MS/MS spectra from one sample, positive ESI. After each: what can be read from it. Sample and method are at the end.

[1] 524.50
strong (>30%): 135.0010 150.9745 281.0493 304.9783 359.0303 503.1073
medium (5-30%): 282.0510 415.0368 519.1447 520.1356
Reads as siloxane background ion. It comes off at 2.4 min.

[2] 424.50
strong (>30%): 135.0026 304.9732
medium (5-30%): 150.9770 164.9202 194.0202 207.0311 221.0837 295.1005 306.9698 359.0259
Reads as siloxane background ion. This scan alone may not settle the call. It comes off at 2.4 min.

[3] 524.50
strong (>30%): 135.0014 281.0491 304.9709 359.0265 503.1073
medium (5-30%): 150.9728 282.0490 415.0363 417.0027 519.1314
Reads as siloxane background ion. This scan alone may not settle the call. It comes off at 2.4 min.

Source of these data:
Species: Homo sapiens
Acquired on: TripleTOF 5600+
Clinical group: NASH with hepatocellular carcinoma
Method: SWATH positive mode
Material: serum
Project: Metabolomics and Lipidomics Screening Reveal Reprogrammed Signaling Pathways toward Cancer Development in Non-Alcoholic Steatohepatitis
Tags: NASH, HCC, Cancer, Metabolomics
